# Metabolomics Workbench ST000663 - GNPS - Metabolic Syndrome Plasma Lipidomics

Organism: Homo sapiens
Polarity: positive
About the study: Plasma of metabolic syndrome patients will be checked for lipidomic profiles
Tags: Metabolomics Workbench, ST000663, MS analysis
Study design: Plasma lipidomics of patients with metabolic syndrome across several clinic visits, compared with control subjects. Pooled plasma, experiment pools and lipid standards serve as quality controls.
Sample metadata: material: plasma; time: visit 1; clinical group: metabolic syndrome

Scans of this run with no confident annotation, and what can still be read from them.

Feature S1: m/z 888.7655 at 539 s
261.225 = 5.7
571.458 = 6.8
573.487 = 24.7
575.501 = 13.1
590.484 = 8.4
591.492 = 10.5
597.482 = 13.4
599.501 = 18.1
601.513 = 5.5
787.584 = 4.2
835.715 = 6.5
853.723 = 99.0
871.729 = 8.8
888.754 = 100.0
Ion formula C55H102NO7+; adduct and structure open. This scan alone may not settle the call.

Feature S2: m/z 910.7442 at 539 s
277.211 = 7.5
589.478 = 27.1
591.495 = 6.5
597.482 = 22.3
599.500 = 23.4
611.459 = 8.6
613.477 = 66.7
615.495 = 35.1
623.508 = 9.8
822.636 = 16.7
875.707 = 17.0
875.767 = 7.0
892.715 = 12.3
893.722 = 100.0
Ion formula C57H100NO7+; adduct and structure open. This scan alone may not settle the call.

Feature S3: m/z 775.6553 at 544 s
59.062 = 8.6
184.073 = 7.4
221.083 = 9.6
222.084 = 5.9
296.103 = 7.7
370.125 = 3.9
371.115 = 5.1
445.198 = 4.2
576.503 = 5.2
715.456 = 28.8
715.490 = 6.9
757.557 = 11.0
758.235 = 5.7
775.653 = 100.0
Ion formula probably C47H87N2O6+. Another ion of the same compound would help confirm this.

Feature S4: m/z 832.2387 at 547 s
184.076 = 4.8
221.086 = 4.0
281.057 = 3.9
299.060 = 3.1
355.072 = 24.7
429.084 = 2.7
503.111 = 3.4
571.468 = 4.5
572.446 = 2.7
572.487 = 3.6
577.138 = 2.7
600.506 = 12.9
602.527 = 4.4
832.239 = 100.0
Reads as siloxane background ion. This scan alone may not settle the call.

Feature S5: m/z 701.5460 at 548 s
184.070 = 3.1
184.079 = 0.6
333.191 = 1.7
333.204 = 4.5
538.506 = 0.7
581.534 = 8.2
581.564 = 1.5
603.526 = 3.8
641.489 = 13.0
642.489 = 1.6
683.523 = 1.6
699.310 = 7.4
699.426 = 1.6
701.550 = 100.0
Ion formula probably C45H74NaO4+. Another ion of the same compound would help confirm this.

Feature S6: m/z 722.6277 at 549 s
369.350 = 19.5
423.348 = 13.6 = C26H47O4+
425.361 = 19.0
435.347 = 11.0 = C27H47O4+
437.367 = 6.1
449.363 = 15.8 = C28H49O4+
463.381 = 8.7 = C29H51O4+
505.413 = 5.2 = C31H55NO4+•
521.457 = 11.5 = C33H61O4+
563.500 = 6.6
575.494 = 17.2 = C36H65NO4+•
589.519 = 8.9 = C38H69O4+
705.611 = 5.4
722.628 = 100.0 = C44H84NO6+ precursor
Ion formula probably C44H84NO6+. Likely class: Glycerolipids.

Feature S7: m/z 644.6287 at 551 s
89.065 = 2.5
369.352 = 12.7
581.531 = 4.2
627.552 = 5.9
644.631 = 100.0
Ion formula C41H83NNaO2+; adduct and structure open. Another ion of the same compound would help confirm this.

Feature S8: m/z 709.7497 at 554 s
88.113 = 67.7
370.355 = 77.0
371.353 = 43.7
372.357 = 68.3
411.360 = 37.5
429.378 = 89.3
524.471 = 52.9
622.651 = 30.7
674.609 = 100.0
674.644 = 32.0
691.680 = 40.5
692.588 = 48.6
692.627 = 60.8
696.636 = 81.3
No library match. Formula: undetermined. Small ions: 88.113 C5H14N+.
